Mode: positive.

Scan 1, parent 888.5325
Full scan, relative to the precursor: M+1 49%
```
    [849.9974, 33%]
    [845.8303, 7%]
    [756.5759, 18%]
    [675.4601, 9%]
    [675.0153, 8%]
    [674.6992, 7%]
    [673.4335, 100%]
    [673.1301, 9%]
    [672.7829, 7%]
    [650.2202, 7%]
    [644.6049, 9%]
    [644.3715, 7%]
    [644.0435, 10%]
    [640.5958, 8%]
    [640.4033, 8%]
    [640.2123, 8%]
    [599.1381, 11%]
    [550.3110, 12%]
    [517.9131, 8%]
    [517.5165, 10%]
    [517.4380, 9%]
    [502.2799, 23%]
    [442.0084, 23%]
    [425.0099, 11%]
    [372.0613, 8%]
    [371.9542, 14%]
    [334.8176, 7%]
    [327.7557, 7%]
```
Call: Tentative composition C45H78NO16+. Observed at 92.5 min. CE 35.

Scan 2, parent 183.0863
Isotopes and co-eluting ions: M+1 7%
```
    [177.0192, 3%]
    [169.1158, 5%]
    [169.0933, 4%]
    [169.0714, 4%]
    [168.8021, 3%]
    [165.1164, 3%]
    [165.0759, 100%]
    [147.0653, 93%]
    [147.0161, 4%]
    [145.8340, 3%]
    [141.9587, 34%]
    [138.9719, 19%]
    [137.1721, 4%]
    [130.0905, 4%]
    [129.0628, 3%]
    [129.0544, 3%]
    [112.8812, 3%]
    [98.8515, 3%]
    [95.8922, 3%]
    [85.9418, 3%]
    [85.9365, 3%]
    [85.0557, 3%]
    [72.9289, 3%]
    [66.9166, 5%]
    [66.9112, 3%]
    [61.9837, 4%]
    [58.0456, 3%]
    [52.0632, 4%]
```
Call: Tentatively Mannitol, OCC(O)C(O)C(O)C(O)CO or a related isomer (C6H14O6, [M+H]+). A better scan would help confirm this. (p = 0.52). Observed at 93.7 min. CE 35.
Peak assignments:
169.0714 C5H13O6+
165.0759 C6H13O5+
147.0653 C6H11O4+
Candidates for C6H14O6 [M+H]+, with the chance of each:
52% Mannitol, OCC(O)C(O)C(O)C(O)CO
4% 3-(hydroxymethyl)pentane-1,2,3,4,5-pentol, OCC(O)C(O)(CO)C(O)CO
44% something else

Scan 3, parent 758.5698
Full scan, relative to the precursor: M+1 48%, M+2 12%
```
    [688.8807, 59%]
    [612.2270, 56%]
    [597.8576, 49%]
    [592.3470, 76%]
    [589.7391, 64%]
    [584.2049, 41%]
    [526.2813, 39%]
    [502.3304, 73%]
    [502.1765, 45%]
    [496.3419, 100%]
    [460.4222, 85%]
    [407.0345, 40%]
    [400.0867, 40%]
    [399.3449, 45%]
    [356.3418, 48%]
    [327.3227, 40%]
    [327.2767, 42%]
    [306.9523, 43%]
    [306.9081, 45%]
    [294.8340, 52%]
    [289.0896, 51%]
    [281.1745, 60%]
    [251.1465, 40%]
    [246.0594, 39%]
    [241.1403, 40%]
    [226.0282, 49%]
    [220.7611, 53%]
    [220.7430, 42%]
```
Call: Tentative composition C42H81NO8P+. Some main peaks are unassigned, so the spectrum may be mixed. Observed at 94.2 min. CE 35.

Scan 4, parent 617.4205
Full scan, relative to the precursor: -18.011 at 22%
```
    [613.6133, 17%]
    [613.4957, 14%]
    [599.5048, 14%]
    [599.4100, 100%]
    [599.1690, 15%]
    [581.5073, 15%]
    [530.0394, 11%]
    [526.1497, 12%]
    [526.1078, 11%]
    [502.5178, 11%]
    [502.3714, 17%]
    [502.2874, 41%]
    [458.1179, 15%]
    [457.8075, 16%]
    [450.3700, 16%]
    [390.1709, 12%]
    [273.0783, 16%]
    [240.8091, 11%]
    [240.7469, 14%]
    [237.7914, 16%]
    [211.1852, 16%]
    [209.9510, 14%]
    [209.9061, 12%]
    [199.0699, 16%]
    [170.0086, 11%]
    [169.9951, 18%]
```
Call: Neutral losses: H2O to 599.4100. No confident formula. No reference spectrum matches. Observed at 94.3 min. CE 35.

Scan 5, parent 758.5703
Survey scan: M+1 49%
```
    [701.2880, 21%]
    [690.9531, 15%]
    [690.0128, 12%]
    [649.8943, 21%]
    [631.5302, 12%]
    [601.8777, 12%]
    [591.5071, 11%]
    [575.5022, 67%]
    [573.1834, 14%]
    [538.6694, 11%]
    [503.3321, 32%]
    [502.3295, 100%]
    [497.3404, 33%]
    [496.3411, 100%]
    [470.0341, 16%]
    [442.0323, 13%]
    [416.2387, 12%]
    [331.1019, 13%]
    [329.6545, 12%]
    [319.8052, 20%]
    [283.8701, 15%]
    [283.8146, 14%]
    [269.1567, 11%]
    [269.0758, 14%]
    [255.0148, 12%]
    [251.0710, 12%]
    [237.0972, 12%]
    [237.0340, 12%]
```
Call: Tentative composition C42H81NO8P+. Observed at 95.2 min. CE 35.

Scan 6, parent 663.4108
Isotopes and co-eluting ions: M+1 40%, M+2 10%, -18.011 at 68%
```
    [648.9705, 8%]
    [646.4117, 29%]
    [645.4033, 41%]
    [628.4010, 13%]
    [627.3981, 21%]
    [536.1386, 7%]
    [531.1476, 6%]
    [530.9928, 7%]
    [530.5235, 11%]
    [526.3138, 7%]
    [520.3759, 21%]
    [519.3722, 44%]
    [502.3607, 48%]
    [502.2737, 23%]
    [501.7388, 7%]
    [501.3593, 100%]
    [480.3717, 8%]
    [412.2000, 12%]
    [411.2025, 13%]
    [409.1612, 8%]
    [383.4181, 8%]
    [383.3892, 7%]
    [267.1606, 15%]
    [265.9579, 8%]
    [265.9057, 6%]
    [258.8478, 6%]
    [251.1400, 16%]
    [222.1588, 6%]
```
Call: Neutral losses: C6H10O5 to 501.3593. Candidate ion formulas, none certain: C36H60N2O7P+ (80% of fragment height). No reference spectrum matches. Observed at 95.3 min. CE 35.

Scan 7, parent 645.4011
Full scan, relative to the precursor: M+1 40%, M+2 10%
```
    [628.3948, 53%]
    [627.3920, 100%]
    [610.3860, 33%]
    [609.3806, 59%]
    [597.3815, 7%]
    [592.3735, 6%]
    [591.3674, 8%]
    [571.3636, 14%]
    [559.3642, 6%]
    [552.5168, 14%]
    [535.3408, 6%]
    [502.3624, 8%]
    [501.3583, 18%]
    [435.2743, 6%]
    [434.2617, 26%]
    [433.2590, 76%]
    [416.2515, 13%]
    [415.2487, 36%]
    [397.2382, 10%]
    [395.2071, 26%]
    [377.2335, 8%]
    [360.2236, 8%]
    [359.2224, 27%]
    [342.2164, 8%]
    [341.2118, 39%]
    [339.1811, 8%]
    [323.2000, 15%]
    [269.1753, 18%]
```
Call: Neutral losses: H2O to 627.3920, 2 H2O to 609.3806. No confident formula. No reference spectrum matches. Observed at 95.6 min. CE 35.

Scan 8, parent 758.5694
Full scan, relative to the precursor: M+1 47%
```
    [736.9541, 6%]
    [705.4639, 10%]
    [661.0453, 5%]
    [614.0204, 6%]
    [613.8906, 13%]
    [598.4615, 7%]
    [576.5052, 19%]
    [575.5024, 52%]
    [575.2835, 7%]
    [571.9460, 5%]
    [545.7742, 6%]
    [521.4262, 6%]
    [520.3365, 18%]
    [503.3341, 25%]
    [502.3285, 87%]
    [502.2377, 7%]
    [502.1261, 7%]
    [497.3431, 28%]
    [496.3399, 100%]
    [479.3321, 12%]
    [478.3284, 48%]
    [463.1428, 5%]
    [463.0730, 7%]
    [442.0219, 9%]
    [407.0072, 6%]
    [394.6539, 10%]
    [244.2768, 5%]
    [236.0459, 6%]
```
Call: A weak lead: PC 34:2, C42H80NO8P, [M+H]+. A better scan would help confirm this. (p = 0.61). Observed at 96.1 min. CE 35.
Peak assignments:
598.4615 C34H65NO5P+
575.5024 C37H67O4+
502.3285 C26H49NO6P+
496.3399 C24H51NO7P+
478.3284 C24H49NO6P+

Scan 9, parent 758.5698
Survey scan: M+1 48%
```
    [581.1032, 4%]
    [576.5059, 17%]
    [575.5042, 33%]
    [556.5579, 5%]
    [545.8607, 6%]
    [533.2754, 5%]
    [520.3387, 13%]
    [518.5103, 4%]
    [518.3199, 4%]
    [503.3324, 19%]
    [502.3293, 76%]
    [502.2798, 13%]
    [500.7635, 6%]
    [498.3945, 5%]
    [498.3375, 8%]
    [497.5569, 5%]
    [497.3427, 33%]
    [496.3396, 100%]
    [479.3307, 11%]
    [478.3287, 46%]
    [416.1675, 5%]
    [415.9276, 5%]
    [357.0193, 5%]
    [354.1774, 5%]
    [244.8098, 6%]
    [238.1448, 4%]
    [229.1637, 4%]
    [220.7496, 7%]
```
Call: A weak lead: PC 34:2, C42H80NO8P, [M+H]+. A better scan would help confirm this. (p = 0.60). Observed at 97.9 min. CE 35.
Peak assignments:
575.5042 C37H67O4+
520.3387 C26H51NO7P+
502.3293 C26H49NO6P+
496.3396 C24H51NO7P+
478.3287 C24H49NO6P+
238.1448 C13H20NO3+

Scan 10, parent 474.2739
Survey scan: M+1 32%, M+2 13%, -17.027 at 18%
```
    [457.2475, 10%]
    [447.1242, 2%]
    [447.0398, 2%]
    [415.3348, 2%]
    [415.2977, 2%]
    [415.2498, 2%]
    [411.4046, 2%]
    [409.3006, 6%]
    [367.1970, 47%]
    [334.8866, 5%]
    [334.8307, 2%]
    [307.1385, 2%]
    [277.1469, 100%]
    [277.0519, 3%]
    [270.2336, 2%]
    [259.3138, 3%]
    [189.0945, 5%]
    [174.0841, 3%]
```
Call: No confident formula. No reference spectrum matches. Observed at 99.9 min. CE 35.

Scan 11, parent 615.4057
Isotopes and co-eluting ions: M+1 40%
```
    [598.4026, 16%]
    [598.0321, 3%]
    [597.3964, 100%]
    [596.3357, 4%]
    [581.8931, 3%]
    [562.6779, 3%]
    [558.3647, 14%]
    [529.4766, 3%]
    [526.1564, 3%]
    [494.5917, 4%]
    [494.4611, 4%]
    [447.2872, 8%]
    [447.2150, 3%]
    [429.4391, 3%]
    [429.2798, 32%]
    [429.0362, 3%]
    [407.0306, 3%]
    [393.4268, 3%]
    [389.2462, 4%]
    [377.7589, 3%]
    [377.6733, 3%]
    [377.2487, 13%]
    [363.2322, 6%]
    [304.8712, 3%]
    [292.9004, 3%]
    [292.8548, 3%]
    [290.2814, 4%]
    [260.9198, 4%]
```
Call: Neutral losses: H2O to 597.3964. Candidate ion formulas, none certain: C40H55O5+ (49% of fragment height). If right, neutral C40H54O5, [M+H]+. Under C40H55O5+: main product ions: 597.3964 C40H53O4+, 429.2798 C30H37O2+, 377.2487 C26H33O2+, 363.2322 C25H31O2+. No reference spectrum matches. Observed at 100.6 min. CE 35.

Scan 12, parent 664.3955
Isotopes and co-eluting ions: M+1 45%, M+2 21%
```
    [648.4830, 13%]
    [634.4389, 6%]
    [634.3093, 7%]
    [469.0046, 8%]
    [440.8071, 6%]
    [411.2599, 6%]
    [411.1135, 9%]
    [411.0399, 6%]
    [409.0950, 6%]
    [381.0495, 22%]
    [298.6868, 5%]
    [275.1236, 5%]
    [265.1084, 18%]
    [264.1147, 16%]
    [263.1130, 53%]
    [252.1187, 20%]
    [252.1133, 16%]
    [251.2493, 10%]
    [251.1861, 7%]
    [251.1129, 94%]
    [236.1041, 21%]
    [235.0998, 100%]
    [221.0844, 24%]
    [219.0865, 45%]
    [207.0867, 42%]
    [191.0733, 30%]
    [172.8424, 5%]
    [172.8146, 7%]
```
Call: Candidate ion formulas, none certain: C38H54N3O7+ (76% of fragment height). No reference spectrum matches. Observed at 102.3 min. CE 35.

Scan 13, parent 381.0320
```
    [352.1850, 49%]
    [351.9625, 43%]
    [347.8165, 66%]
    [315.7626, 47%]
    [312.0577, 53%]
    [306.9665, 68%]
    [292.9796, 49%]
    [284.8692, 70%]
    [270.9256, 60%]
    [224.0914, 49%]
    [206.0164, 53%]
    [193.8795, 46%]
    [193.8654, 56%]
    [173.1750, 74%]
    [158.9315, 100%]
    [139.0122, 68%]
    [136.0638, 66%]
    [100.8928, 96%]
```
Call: Likely inorganic or metal-containing ion. (p = 0.65). Observed at 106.5 min. CE 35.

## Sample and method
Listed for the study as a whole: Petroselinum crispum, blank sample
MS platform: LTQ-FT (Thermo Fisher Scientific)
Sample metadata: tissue: shoot; organism: Petroselinum crispum; cultivar: Paramount; treatment: greenhouse grown, 34S labeled
Project: LC-MS analysis of parsley
